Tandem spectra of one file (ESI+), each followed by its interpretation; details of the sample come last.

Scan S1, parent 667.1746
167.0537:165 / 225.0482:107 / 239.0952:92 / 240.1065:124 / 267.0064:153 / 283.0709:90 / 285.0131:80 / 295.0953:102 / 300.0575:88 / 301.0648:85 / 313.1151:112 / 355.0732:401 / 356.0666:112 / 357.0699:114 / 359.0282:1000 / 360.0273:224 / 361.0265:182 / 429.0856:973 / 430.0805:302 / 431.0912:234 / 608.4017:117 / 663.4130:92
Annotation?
Reads as siloxane background ion. A better scan would help confirm this. Observed at 6.1 min.

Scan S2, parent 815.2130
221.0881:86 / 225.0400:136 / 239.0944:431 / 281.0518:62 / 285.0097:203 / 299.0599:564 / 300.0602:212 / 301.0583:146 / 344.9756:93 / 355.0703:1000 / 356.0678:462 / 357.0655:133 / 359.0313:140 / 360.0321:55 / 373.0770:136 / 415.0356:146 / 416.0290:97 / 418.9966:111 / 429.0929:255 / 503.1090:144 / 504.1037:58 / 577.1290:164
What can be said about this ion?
Reads as siloxane background ion. Observed at 6.8 min.

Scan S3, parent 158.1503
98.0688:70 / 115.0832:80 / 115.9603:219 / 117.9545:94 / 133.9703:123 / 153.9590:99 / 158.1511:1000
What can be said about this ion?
Reads as inorganic or metal-containing ion. Observed at 5.9 min.

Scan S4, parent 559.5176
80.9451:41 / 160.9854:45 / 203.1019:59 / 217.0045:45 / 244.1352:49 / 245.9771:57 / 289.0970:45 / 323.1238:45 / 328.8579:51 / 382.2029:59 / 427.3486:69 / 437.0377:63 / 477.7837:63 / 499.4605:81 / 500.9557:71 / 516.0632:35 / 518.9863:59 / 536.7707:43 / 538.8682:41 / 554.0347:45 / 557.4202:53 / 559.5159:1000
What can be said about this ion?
The ion is C34H68N2NaO2+. Another ion of the same compound would help confirm this. Observed at 6.0 min.

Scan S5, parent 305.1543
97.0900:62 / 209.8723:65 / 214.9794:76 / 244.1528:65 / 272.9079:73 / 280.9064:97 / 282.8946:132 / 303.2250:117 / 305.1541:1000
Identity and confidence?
Best ion formula, uncertain: C16H22ClN4+. A better scan would help confirm this. Observed at 5.8 min.

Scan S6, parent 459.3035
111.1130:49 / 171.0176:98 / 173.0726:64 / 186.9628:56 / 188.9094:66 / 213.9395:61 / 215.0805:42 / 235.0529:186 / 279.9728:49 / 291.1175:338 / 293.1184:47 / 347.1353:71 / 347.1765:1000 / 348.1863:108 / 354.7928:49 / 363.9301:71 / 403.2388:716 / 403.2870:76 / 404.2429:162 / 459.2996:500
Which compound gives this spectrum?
[M+H]+ of C28H43O3P; best candidate, uncertain: bis(2,4-ditert-butylphenyl) hydrogen phosphite, CC(C)(C)c1ccc(OP(O)Oc2ccc(C(C)(C)C)cc2C(C)(C)C)c(C(C)(C)C)c1. Observed at 6.0 min.
Peak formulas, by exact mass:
- m/z 215.0805 C10H16O3P+
- m/z 347.1765 C20H28O3P+
- m/z 403.2388 C24H36O3P+
- m/z 459.2996 C28H44O3P+ (precursor)
Possible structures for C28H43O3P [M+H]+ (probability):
- bis(2,4-ditert-butylphenyl) hydrogen phosphite, CC(C)(C)c1ccc(OP(O)Oc2ccc(C(C)(C)C)cc2C(C)(C)C)c(C(C)(C)C)c1, p=52%
- bis(2,6-ditert-butylphenyl) hydrogen phosphite, CC(C)(C)c1cccc(C(C)(C)C)c1OP(O)Oc1c(C(C)(C)C)cccc1C(C)(C)C, p=3%
- something else, p=45%

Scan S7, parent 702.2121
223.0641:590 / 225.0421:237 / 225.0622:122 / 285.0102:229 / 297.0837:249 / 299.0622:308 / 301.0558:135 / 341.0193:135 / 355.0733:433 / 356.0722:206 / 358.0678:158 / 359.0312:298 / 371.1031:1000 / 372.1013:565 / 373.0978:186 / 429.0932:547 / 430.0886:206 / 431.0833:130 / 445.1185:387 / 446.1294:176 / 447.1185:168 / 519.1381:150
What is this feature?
Reads as siloxane background ion. Observed at 6.1 min.

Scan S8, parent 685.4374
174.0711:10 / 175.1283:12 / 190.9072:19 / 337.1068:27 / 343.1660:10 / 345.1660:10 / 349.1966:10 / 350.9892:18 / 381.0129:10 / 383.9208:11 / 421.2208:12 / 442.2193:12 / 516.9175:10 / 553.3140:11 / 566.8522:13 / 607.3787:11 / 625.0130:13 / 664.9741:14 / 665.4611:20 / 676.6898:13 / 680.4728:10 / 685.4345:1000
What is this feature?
The ion is C42H63NaO4P+. Another ion of the same compound would help confirm this. Observed at 6.3 min.

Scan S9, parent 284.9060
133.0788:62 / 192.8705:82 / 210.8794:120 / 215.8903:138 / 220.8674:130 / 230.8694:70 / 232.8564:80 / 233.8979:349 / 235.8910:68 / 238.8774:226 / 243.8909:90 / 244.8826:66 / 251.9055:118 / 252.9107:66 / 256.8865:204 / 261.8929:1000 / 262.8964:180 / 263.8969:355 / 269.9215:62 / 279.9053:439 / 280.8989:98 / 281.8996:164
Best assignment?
Reads as inorganic or metal-containing ion. A better scan would help confirm this. Observed at 6.9 min.

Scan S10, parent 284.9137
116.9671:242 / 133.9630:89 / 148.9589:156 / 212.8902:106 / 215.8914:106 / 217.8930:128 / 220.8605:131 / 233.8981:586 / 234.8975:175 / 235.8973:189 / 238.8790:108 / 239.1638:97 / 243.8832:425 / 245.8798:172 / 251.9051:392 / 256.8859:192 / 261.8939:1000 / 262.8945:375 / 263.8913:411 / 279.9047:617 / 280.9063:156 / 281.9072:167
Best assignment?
Reads as inorganic or metal-containing ion. A better scan would help confirm this. Observed at 6.8 min.

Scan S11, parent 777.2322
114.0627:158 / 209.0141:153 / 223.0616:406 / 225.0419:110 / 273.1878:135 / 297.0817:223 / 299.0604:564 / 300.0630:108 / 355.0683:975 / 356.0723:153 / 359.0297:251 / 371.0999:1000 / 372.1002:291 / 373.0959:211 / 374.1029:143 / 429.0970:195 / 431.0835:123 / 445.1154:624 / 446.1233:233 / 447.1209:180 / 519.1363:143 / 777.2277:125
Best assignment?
Reads as siloxane background ion. A better scan would help confirm this. Observed at 6.4 min.

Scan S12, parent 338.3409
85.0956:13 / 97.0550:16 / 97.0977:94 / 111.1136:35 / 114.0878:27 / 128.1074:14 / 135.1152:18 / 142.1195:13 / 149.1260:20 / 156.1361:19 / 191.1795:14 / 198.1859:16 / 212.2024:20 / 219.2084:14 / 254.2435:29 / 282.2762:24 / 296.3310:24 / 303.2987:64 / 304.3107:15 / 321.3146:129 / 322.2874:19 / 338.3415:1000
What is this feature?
Probably FA 22:1 amide, C22H43NO, as [M+H]+. Observed at 5.9 min.

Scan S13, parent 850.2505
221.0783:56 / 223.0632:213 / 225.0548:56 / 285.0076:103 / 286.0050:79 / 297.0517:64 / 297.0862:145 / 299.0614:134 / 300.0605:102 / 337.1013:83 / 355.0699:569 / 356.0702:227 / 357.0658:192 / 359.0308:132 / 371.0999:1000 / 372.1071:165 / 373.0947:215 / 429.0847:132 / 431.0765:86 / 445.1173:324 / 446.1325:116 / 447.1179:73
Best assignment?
Reads as siloxane background ion. Observed at 6.8 min.

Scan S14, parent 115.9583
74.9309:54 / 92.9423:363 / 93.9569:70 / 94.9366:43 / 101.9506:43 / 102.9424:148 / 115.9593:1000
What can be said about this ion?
Reads as inorganic or metal-containing ion. Observed at 6.1 min.

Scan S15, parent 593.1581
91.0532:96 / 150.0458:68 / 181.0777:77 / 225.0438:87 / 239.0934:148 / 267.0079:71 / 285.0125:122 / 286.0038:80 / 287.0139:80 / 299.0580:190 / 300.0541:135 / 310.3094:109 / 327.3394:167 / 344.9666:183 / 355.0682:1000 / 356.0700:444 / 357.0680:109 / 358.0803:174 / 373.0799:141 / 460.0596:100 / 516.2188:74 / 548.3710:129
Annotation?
Reads as siloxane background ion. A better scan would help confirm this. Observed at 5.7 min.

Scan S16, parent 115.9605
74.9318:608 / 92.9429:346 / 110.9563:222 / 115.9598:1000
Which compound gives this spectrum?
Reads as inorganic or metal-containing ion. Observed at 6.2 min.

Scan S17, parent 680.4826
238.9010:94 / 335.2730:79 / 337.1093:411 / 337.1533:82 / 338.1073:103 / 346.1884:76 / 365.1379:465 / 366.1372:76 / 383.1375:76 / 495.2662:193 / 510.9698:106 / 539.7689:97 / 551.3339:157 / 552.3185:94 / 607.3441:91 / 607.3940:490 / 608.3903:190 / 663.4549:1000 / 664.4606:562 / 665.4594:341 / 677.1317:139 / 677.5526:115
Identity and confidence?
[M+NH4]+ of C42H63O4P, probably Tris(2,4-di-tert-butylphenyl)phosphate, CC(C)(C)c1ccc(OP(=O)(Oc2ccc(C(C)(C)C)cc2C(C)(C)C)Oc2ccc(C(C)(C)C)cc2C(C)(C)C)c(C(C)(C)C)c1. Likely class: Organic phosphoric acids and derivatives. A better scan would help confirm this. Observed at 6.3 min.
Peak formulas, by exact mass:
- m/z 337.1533 C18H26O4P+
- m/z 383.1375 C22H24O4P+
- m/z 495.2662 C30H40O4P+
- m/z 552.3185 C33H47NO4P+
- m/z 607.3940 C38H56O4P+
- m/z 663.4549 C42H64O4P+
Possible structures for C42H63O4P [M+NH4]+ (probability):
- Tris(2,4-di-tert-butylphenyl)phosphate, CC(C)(C)c1ccc(OP(=O)(Oc2ccc(C(C)(C)C)cc2C(C)(C)C)Oc2ccc(C(C)(C)C)cc2C(C)(C)C)c(C(C)(C)C)c1, p=72%
- something else, p=28%

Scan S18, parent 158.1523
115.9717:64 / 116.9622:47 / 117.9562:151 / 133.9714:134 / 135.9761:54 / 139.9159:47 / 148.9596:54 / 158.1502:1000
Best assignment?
Reads as inorganic or metal-containing ion. A better scan would help confirm this. Observed at 6.9 min.

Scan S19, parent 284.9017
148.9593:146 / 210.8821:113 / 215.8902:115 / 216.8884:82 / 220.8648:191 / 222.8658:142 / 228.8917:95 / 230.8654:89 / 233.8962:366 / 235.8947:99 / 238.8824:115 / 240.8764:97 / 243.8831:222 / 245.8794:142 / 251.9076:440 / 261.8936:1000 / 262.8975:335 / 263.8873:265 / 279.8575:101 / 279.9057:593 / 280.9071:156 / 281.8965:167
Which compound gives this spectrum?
Reads as inorganic or metal-containing ion. Observed at 7.1 min.

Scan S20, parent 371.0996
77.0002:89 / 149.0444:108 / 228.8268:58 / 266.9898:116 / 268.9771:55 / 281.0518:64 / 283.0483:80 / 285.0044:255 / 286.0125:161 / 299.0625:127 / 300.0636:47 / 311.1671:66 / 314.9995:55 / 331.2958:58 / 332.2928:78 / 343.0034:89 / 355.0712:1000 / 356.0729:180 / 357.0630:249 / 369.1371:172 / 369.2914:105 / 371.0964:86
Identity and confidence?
Reads as siloxane background ion. Observed at 5.7 min.

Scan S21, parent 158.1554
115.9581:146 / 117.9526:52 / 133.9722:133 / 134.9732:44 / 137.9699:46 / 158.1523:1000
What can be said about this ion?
Reads as inorganic or metal-containing ion. Observed at 6.8 min.

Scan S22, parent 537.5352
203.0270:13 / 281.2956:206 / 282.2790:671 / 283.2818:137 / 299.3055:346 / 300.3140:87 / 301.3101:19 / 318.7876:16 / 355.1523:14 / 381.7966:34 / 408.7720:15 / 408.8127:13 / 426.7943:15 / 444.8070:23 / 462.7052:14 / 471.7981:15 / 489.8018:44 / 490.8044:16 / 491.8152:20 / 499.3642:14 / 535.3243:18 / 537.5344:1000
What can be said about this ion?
[M+H]+ of C34H68N2O2; a weak lead is N-[2-(hexadecanoylamino)ethyl]hexadecanamide, CCCCCCCCCCCCCCCC(=O)NCCNC(=O)CCCCCCCCCCCCCCC or something close to it. Likely class: Fatty Acyls. Observed at 6.0 min.
Peak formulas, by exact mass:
- m/z 281.2956 C18H37N2+
- m/z 282.2790 C18H36NO+
- m/z 299.3055 C18H39N2O+
- m/z 537.5344 C34H69N2O2+ (precursor)
Possible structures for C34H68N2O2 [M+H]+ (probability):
- N-[2-(hexadecanoylamino)ethyl]hexadecanamide, CCCCCCCCCCCCCCCC(=O)NCCNC(=O)CCCCCCCCCCCCCCC, p=65%
- something else, p=35%

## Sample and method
Instrument: maXis
This injection: run type: blank
Title: DrugMetabolism
Keywords: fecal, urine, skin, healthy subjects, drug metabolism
